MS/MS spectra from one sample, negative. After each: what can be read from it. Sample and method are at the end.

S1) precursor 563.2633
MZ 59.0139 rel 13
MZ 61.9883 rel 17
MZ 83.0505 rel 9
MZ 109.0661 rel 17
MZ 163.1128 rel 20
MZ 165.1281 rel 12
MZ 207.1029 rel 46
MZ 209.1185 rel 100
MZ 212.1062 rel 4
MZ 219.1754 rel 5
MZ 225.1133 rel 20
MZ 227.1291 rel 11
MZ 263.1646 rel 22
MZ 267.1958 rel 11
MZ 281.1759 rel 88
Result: Formula candidates: C33H39O8- (score 0.19, explains 91%). Small ions: 163.1128 C11H15O-, 109.0661 C7H9O-, 83.0505 C5H7O-, 59.0139 C2H3O2-. Energy setting: 27.5.

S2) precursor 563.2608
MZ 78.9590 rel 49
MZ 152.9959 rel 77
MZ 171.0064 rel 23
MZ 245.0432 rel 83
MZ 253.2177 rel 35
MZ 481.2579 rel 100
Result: Formula candidates: C26H44O11P- (score 0.32, explains 92%). Energy setting: 27.5.

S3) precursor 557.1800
MZ 59.0139 rel 24 ann C2H3O2-
MZ 61.0877 rel 5
MZ 75.9124 rel 5
MZ 125.0150 rel 5
MZ 128.0354 rel 11
MZ 143.0464 rel 27
MZ 210.0885 rel 6
MZ 272.0888 rel 9
MZ 326.1149 rel 7
MZ 341.1383 rel 7 ann C14H26ClO7-
MZ 386.4466 rel 5
MZ 419.1477 rel 10 ann C19H28ClO8-
MZ 491.1931 rel 100 ann C25H31O10-
MZ 503.1935 rel 89 ann C26H31O10-
MZ 521.2021 rel 30 ann C26H33O11-
Result: Best ion formula, uncertain: C26H34ClO11-. Estimated probability 0.81. Energy setting: 27.5.

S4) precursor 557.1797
MZ 59.0138 rel 11 ann C2H3O2-
MZ 70.0607 rel 8
MZ 71.9257 rel 8
MZ 82.9187 rel 9
MZ 92.1012 rel 23
MZ 159.0451 rel 10 ann C10H7O2-
MZ 160.0526 rel 19 ann C10H8O2-•
MZ 164.0480 rel 18 ann C9H8O3-•
MZ 175.0768 rel 12 ann C11H11O2-
MZ 178.0642 rel 12 ann C10H10O3-•
MZ 179.0695 rel 12
MZ 247.9379 rel 11
MZ 250.0074 rel 11
MZ 329.1396 rel 100 ann C19H21O5-
MZ 359.1495 rel 25
Result: Ion C26H34ClO11-, likely [M+Cl]- of C26H34O11; structure open. Estimated probability 0.72. Energy setting: 27.5.
Structure candidates for C26H34O11 [M+Cl]-, most likely first: Isolariciresinol 9'-O-glucoside, COc1cc(C2c3cc(O)c(OC)cc3CC(CO)C2COC2OC(CO)C(O)C(O)C2O)ccc1O, p=0.18 | Isolariciresinol 9-O-glucoside, COc1cc(C2c3cc(O)c(OC)cc3CC(COC3OC(CO)C(O)C(O)C3O)C2CO)ccc1O, p=0.11 | none of these, p=0.71

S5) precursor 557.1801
MZ 59.0139 rel 35 ann C2H3O2-
MZ 61.9885 rel 11
MZ 71.0139 rel 9 ann C3H3O2-
MZ 83.0138 rel 35 ann C4H3O2-
MZ 113.0249 rel 9 ann C5H5O3-
MZ 123.0454 rel 9 ann C7H7O2-
MZ 135.0451 rel 11 ann C8H7O2-
MZ 137.0249 rel 19 ann C7H5O3-
MZ 147.0457 rel 9 ann C9H7O2-
MZ 163.0402 rel 62 ann C9H7O3-
MZ 164.0480 rel 33 ann C9H8O3-•
MZ 166.0643 rel 10
MZ 175.0399 rel 11 ann C10H7O3-
MZ 176.0476 rel 28 ann C10H8O3-•
MZ 177.0564 rel 11 ann C10H9O3-
MZ 211.1341 rel 10 ann C12H19O3-
MZ 327.1259 rel 9
MZ 341.1397 rel 9 ann C20H21O5-
MZ 345.1341 rel 23 ann C19H21O6-
MZ 357.1356 rel 100 ann C20H21O6-
MZ 375.1443 rel 12
MZ 509.2183 rel 94
Result: Best ion formula, uncertain: C26H34ClO11-. Estimated probability 0.72. Energy setting: 27.5.

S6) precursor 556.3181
MZ 78.9591 rel 21
MZ 80.9652 rel 15
MZ 94.9811 rel 5
MZ 224.0695 rel 7
MZ 281.2489 rel 100 ann C18H33O2-
MZ 506.3255 rel 52
Result: A weak lead: LPC 18:1, C26H52NO7P, [M+Cl]-. Estimated probability 0.56. Energy setting: 27.5.

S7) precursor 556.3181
MZ 78.9590 rel 6
MZ 80.9651 rel 7
MZ 281.2487 rel 100 ann C18H33O2-
MZ 506.3255 rel 31
Result: A weak lead: LPC 18:1, C26H52NO7P, [M+Cl]-. Estimated probability 0.56. Energy setting: 27.5.

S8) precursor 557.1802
MZ 260.0901 rel 25 ann C11H16O7-•
MZ 329.1388 rel 100
MZ 341.1388 rel 33
MZ 365.2494 rel 31
Result: Best ion formula, uncertain: C26H34ClO11-. Estimated probability 0.71. Energy setting: 27.5.

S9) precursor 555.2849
MZ 71.0137 rel 8 ann C3H3O2-
MZ 78.9860 rel 7 ann CH3O2S-
MZ 79.9574 rel 10
MZ 80.9651 rel 86 ann HO3S-
MZ 94.9807 rel 22 ann CH3O3S-
MZ 106.9810 rel 6 ann C2H3O3S-
MZ 122.9758 rel 5 ann C2H3O4S-
MZ 134.9759 rel 4 ann C3H3O4S-
MZ 148.9913 rel 8 ann C4H5O4S-
MZ 152.9862 rel 7 ann C3H5O5S-
MZ 164.9863 rel 16 ann C4H5O5S-
MZ 225.0072 rel 20 ann C6H9O7S-
MZ 299.0431 rel 4
MZ 555.2850 rel 100 ann C25H47O11S- precursor
Result: A weak lead: SQMG 16:0, C25H48O11S, [M-H]-. Estimated probability 0.62. Energy setting: 27.5.

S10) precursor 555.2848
MZ 71.0137 rel 9 ann C3H3O2-
MZ 78.9859 rel 6 ann CH3O2S-
MZ 79.9573 rel 9
MZ 80.9651 rel 77 ann HO3S-
MZ 85.0297 rel 3 ann C4H5O2-
MZ 87.0087 rel 4 ann C3H3O3-
MZ 94.9808 rel 18 ann CH3O3S-
MZ 101.0246 rel 4 ann C4H5O3-
MZ 106.9810 rel 4 ann C2H3O3S-
MZ 122.9757 rel 8 ann C2H3O4S-
MZ 134.9761 rel 6 ann C3H3O4S-
MZ 148.9915 rel 7 ann C4H5O4S-
MZ 152.9864 rel 9 ann C3H5O5S-
MZ 164.9863 rel 12 ann C4H5O5S-
MZ 206.9974 rel 3 ann C6H7O6S-
MZ 225.0077 rel 21 ann C6H9O7S-
MZ 255.2336 rel 4 ann C16H31O2-
MZ 555.2850 rel 100 ann C25H47O11S- precursor
Result: A weak lead: SQMG 16:0, C25H48O11S, [M-H]-. Estimated probability 0.62. Energy setting: 27.5.

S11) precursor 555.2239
MZ 59.0140 rel 4 ann C2H3O2-
MZ 121.0295 rel 10 ann C7H5O2-
MZ 122.0374 rel 12 ann C7H6O2-•
MZ 149.0244 rel 28 ann C8H5O3-
MZ 150.0323 rel 100 ann C8H6O3-•
MZ 164.0482 rel 6
MZ 165.0557 rel 77 ann C9H9O3-
MZ 166.0641 rel 9
MZ 180.0427 rel 6
MZ 195.0664 rel 45 ann C10H11O4-
MZ 240.0421 rel 7
MZ 295.0621 rel 7 ann C17H11O5-
MZ 298.0850 rel 6
MZ 310.0837 rel 4
MZ 313.1069 rel 7
MZ 314.1161 rel 5
MZ 325.1073 rel 7 ann C19H17O5-
MZ 329.1403 rel 13 ann C19H21O5-
MZ 341.1399 rel 5 ann C20H21O5-
MZ 507.2041 rel 10 ann C29H31O8-
MZ 525.2150 rel 5 ann C29H33O9-
Result: [M-H]- of C30H36O10; a weak lead is COc1cc(C(O)C(CO)Oc2ccc(C3Oc4c(OC)cc(CCCO)cc4C3CO)cc2OC)ccc1O or something close to it. Estimated probability 0.52. Energy setting: 27.5.
Structure candidates for C30H36O10 [M-H]-, most likely first: COc1cc(C(O)C(CO)Oc2ccc(C3Oc4c(OC)cc(CCCO)cc4C3CO)cc2OC)ccc1O, p=0.33 | COc1cc(CC2COC(c3ccc(OC(CO)C(O)c4ccc(O)c(OC)c4)c(OC)c3)C2CO)ccc1O, p=0.09 | COc1cc(C(O)C(CO)Oc2ccc(C3c4cc(O)c(OC)cc4CC(CO)C3CO)cc2OC)ccc1O, p=0.04 | none of these, p=0.54

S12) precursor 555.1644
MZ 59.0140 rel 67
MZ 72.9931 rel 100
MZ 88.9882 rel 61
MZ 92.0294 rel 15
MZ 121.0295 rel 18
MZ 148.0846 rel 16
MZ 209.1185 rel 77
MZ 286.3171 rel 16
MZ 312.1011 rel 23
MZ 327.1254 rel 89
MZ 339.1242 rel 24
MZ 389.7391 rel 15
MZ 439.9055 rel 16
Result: Small ions: 72.9931 C2HO3-, 59.0140 C2H3O2-. Energy setting: 27.5.

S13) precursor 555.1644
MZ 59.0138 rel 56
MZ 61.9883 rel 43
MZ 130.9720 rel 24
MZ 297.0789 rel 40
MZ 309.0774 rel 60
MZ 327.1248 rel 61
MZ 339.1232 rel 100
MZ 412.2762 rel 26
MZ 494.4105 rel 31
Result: Best ion formula, uncertain: C26H32ClO11-. Energy setting: 27.5.

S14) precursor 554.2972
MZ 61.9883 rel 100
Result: Best ion formula, uncertain: C28H44NO10-. Estimated probability 0.53. Energy setting: 27.5.

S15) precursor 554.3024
MZ 78.9590 rel 6
MZ 279.2331 rel 100 ann C18H31O2-
MZ 504.3104 rel 30
Result: Likely the lipid LPC 18:2 (C26H50NO7P, [M+Cl]-). Estimated probability 0.71. Energy setting: 27.5.

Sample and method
Source given for the study: Cycas revoluta
MS platform: Q Exactive
Dataset: Reference metabolome of Cycas revoluta, several tissues, redundant spectra removed
